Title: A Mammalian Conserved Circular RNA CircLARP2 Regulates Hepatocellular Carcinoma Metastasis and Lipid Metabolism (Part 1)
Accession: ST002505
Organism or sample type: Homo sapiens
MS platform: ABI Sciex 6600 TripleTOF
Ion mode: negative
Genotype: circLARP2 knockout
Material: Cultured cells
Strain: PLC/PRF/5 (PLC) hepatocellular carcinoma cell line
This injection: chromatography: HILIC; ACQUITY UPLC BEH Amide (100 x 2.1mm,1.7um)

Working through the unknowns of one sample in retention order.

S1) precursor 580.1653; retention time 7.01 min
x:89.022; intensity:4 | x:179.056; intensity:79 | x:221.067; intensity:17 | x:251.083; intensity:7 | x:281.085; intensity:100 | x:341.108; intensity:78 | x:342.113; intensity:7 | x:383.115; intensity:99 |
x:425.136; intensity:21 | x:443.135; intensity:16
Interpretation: C20H35ClNO16-; most likely C20H35NO16 as [M+Cl]-. No structure assigned. This scan alone may not settle the call. Estimated probability 0.76.
Ranked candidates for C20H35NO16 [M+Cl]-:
  alpha-Man-(1->3)-Man-(1->4)-GlcNAc, CC(=O)NC1C(O)OC(CO)C(OC2OC(CO)C(O)C(OC3OC(CO)C(O)C(O)C3O)C2O)C1O: 9%
  CC(=O)NC1C(O)OC(CO)C(OC2OC(C(O)CO)C(O)C2OC2OC(CO)C(O)C(O)C2O)C1O: 4%
  CC(=O)NC1C(O)OC(CO)C(OC2OC(CO)C(O)C(O)C2OC2OC(CO)C(O)C(O)C2O)C1O: 3%
  other: 84%
Peak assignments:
  m/z 443.135 C17H28ClO11-
  m/z 341.108 C12H21O11-
  m/z 251.083 C14H16ClO2-
  m/z 221.067 C8H13O7-
  m/z 179.056 C6H11O6-

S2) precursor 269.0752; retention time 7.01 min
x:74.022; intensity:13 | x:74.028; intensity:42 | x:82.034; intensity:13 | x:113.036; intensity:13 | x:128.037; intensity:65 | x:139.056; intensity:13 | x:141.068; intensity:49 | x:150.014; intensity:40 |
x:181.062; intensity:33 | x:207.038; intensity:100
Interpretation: Tentatively Glu-Thr, CC(O)C(NC(=O)C(N)CCC(=O)O)C(=O)O or a related isomer (C9H16N2O6, [M+Na-2H]-). This ion alone may not settle the call. Estimated probability 0.50.
Peak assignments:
  m/z 207.038 C7H8N2NaO4- loss of C2H6O2
  m/z 181.062 C8H9N2O3- loss of CH5NaO3

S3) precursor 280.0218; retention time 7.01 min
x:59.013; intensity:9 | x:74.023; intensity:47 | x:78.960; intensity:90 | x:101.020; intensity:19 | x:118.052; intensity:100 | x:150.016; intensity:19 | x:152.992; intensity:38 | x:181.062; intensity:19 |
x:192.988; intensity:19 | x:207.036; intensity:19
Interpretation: [M+Na-2H]- of C6H14NO8P; best candidate, uncertain: glycero-3-phosphoserine, NC(COP(=O)(O)OCC(O)CO)C(=O)O. Class: Glycerophospholipids. This ion alone may not settle the call. Estimated probability 0.51.
Peak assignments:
  m/z 192.988 C3H7NaO6P- loss of C3H5NO2
  m/z 152.992 CH7NaO5P-
  m/z 118.052 C4H8NO3-
  m/z 78.960 O3P-
  m/z 59.013 C2H3O2-

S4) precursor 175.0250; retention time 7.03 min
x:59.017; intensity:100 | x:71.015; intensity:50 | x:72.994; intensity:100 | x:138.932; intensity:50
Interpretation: Composition C6H7O6-; not identified further. Estimated probability 0.91.
Peak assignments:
  m/z 72.994 C2HO3-
  m/z 71.015 C3H3O2-

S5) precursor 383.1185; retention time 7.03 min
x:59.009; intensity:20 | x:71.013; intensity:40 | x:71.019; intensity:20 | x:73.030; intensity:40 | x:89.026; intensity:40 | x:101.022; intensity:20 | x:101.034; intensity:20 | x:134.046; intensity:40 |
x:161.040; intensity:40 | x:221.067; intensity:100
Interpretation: Tentative composition C14H23O12-. This scan alone may not settle the call. Estimated probability 0.77.
Ranked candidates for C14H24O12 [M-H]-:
  CC(=O)OCC1OC(OCC2OC(O)C(O)C(O)C2O)C(O)C(O)C1O: 10%
  1-O-acetylmaltose, CC(=O)OC1OC(CO)C(OC2OC(CO)C(O)C(O)C2O)C(O)C1O: 9%
  CC(=O)C1(O)OC(CO)C(OC2OC(CO)C(O)C(O)C2O)C(O)C1O: 8%
  O=CCOCC1OC(OC2(CO)OC(CO)C(O)C2O)C(O)C(O)C1O: 6%
  CC(=O)OC1OC(COC2OC(CO)C(O)C(O)C2O)C(O)C(O)C1O: 4%
  other: 63%
Peak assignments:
  m/z 221.067 C8H13O7-
  m/z 73.030 C3H5O2-
  m/z 71.013 C3H3O2-

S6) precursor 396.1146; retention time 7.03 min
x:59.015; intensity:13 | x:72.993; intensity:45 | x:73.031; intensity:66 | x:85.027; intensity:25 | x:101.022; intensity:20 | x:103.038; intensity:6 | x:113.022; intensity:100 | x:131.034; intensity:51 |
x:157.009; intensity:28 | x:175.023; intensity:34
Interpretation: C14H22NO12-; most likely C14H23NO12 as [M-H]-. No structure assigned. Some main peaks are unassigned, so the spectrum may be mixed.

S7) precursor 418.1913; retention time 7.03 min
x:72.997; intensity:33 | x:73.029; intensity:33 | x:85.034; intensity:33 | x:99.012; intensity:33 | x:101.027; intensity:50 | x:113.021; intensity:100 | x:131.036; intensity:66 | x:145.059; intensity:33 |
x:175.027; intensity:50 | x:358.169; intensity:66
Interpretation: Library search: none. Formula: undetermined. Mass differences fit C2H4O2 to 358.169. Fragments with one fitting formula: 73.029 C3H5O2-.

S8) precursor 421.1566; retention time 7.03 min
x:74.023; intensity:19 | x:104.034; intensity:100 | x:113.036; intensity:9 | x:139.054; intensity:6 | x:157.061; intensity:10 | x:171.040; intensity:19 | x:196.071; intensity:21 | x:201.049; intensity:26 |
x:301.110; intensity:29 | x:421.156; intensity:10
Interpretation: C15H25N4O10-; most likely C15H26N4O10 as [M-H]-. No structure assigned. Estimated probability 0.83.
Peak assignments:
  m/z 421.156 C15H25N4O10- precursor
  m/z 196.071 C8H10N3O3-
  m/z 171.040 C6H7N2O4-
  m/z 157.061 C6H9N2O3-
  m/z 139.054 C11H7-
  m/z 113.036 C4H5N2O2-

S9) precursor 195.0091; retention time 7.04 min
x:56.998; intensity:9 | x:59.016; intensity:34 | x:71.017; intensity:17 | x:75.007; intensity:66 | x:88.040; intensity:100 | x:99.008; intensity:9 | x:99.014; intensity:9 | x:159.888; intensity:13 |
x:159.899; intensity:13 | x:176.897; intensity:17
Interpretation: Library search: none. Formula: undetermined. Fragments with one fitting formula: 88.040 C3H6NO2-, 56.998 C2HO2-. The spectrum may be mixed.

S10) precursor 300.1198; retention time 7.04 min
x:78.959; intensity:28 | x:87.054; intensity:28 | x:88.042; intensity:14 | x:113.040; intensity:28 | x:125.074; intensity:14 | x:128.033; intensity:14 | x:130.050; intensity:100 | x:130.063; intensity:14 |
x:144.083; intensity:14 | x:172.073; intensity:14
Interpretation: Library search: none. Formula: undetermined. Fragments with one fitting formula: 144.083 C10H10N-, 113.040 C9H5-.

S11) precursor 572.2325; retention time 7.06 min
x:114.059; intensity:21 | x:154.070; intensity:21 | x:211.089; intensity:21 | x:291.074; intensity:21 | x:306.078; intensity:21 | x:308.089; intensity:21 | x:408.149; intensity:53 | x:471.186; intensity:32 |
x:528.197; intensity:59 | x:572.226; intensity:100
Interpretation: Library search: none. Formula: undetermined.

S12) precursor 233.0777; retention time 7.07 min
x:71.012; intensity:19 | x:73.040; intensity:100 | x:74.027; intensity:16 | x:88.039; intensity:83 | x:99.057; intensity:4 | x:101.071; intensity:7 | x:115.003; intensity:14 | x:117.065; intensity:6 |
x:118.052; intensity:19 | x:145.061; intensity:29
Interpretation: Tentatively Thr-Asp, CC(O)C(N)C(=O)NC(CC(=O)O)C(=O)O or a related isomer (C8H14N2O6, [M-H]-). Class: Carboxylic acids and derivatives. Estimated probability 0.52.
Ranked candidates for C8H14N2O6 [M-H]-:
  Thr-Asp, CC(O)C(N)C(=O)NC(CC(=O)O)C(=O)O: 52%
  other: 48%
Peak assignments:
  m/z 145.061 C5H9N2O3- loss of C3H4O3
  m/z 118.052 C4H8NO3-
  m/z 115.003 C4H3O4-
  m/z 101.071 C4H9N2O-
  m/z 99.057 C4H7N2O-
  m/z 73.040 C2H5N2O-

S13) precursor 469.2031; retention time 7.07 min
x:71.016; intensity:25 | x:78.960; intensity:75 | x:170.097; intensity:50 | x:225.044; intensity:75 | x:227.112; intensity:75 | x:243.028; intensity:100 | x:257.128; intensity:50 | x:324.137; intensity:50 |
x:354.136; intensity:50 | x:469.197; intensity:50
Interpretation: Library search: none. Formula: undetermined.

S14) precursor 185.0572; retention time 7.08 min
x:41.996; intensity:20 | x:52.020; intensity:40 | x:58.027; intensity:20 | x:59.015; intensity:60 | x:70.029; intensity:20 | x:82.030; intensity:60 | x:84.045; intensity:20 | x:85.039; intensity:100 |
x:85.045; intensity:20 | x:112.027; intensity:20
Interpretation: Composition C7H9N2O4-; not identified further. This ion alone may not settle the call.

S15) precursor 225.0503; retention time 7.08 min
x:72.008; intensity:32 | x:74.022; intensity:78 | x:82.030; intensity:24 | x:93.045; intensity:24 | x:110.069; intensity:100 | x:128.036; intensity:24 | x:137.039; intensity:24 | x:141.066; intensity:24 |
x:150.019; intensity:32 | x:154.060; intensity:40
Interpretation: Tentative composition C7H10N2NaO5-. This ion alone may not settle the call.

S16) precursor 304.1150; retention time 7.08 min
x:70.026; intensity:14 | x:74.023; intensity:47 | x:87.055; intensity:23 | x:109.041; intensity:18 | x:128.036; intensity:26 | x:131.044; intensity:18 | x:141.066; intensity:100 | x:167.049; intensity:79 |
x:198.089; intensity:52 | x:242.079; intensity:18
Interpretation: C11H18N3O7-; most likely C11H19N3O7 as [M-H]-. No structure assigned. Estimated probability 0.89.
Peak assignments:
  m/z 242.079 C9H12N3O5- loss of C2H6O2
  m/z 198.089 C8H12N3O3-
  m/z 141.066 C6H9N2O2-
  m/z 128.036 C5H6NO3-
  m/z 109.041 C5H5N2O-
  m/z 87.055 C3H7N2O-

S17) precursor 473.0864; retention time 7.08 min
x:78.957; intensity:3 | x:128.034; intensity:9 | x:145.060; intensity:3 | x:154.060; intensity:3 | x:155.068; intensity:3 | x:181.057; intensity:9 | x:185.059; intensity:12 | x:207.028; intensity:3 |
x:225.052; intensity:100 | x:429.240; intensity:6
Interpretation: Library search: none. Candidate ion formulas, none certain: C18H21N2O11S-, score 0.29.

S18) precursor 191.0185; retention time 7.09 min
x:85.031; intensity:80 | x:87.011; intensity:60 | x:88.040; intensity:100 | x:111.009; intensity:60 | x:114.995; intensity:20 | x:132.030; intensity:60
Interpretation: Tentative composition C6H7O7-. Some main peaks are unassigned, so the spectrum may be mixed.

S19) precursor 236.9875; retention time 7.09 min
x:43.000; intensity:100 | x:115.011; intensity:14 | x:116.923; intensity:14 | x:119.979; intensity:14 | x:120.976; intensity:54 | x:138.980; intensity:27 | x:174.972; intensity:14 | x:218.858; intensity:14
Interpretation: Likely inorganic or metal-containing ion. Estimated probability 0.65.

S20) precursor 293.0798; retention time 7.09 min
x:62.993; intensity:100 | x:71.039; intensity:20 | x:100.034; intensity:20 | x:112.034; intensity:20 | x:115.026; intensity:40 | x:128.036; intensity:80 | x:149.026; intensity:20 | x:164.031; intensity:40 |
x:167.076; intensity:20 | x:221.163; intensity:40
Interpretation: Tentative composition C10H17N2O6S-. This scan alone may not settle the call.

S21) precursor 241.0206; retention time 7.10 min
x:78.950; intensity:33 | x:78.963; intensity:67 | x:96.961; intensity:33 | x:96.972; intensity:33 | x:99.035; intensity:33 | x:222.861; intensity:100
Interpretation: Likely inorganic or metal-containing ion. Estimated probability 0.65. The spectrum may be mixed.

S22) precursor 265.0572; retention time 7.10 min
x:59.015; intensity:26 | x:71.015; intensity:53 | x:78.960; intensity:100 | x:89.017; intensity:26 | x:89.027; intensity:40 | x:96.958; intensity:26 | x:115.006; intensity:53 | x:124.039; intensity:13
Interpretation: C9H13O9-; most likely C9H14O9 as [M-H]-. No structure assigned. Some main peaks are unassigned, so the spectrum may be mixed. The spectrum may be mixed.

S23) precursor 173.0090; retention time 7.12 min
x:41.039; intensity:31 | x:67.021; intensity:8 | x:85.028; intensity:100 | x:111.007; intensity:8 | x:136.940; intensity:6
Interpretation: Likely Aconitic acid, O=C(O)C=C(CC(=O)O)C(=O)O (C6H6O6, [M-H]-). Estimated probability 0.80.
Ranked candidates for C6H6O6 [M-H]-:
  Aconitic acid, O=C(O)C=C(CC(=O)O)C(=O)O: 80%
  3,4-dihydroxyhexa-2,4-dienedioic acid, O=C(O)C=C(O)C(O)=CC(=O)O: 3%
  other: 17%
Peak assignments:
  m/z 111.007 C5H3O3- loss of CH2O3
  m/z 85.028 C4H5O2- loss of C2O4
  m/z 41.039 C3H5-

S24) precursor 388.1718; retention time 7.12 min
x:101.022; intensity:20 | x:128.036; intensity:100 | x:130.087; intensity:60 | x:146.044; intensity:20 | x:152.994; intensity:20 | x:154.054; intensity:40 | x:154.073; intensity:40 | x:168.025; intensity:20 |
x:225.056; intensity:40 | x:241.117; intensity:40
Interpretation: Tentative composition C16H26N3O8-. Estimated probability 0.51.
Ranked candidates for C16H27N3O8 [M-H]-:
  CC(C)CC(NC(=O)CCC(NC(=O)CCC(N)C(=O)O)C(=O)O)C(=O)O (in silico): 9%
  CC(C)CC(NC(=O)CCC(N)C(=O)O)C(=O)NC(CCC(=O)O)C(=O)O: 5%
  other: 86%
Peak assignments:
  m/z 225.056 C14H9O3-
  m/z 154.073 C4H12NO5-
  m/z 146.044 C5H8NO4-
  m/z 130.087 C6H12NO2-
  m/z 128.036 C5H6NO3-

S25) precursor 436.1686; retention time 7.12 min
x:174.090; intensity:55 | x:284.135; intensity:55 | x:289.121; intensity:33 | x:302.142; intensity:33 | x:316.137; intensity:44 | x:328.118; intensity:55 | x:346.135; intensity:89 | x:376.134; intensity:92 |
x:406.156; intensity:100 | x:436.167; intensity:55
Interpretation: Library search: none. Candidate ion formulas, none certain: C21H24F2N3O5-, score 0.18. Mass differences fit CH2O to 406.156.

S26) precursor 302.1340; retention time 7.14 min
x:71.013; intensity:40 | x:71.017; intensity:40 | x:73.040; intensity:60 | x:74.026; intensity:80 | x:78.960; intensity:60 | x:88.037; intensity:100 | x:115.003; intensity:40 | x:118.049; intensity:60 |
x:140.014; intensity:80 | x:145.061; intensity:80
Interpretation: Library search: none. Formula: undetermined. Fragments with one fitting formula: 115.003 C4H3O4-, 74.026 C2H4NO2-, 73.040 C2H5N2O-, 71.013 C3H3O2-.

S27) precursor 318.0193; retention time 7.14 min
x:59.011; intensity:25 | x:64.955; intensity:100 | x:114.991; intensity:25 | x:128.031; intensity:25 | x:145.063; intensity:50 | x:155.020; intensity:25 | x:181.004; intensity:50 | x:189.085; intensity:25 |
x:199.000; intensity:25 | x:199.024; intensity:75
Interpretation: Composition C8H13N3NaO5S2-; not identified further. This ion alone may not settle the call. Estimated probability 0.98.
Peak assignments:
  m/z 199.024 C7H12NaOS2-
  m/z 199.000 C7H7N2OS2-
  m/z 181.004 C5H6N2NaO2S-
  m/z 155.020 C4H11O2S2-

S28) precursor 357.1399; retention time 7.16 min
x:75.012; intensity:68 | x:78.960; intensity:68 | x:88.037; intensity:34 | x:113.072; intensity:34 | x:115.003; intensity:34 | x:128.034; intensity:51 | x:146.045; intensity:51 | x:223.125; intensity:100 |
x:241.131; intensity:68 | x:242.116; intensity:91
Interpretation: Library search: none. Formula: undetermined. Fragments with one fitting formula: 115.003 C4H3O4-, 113.072 C5H9N2O-.

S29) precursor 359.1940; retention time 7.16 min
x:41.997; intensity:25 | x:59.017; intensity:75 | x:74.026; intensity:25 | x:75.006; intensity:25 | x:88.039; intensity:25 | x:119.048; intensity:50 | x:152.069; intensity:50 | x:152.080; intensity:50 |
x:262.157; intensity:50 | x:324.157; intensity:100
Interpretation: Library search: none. Formula: undetermined. Mass differences fit H2O + NH3 to 324.157. Fragments with one fitting formula: 74.026 C2H4NO2-. The spectrum may be mixed.

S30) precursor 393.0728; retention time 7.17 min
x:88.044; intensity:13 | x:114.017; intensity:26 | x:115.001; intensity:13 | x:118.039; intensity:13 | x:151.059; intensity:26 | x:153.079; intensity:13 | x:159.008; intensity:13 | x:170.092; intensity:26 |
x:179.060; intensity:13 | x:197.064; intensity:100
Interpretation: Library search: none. Candidate ion formulas, none certain: C18H15F2N2O4S-, score 0.11.
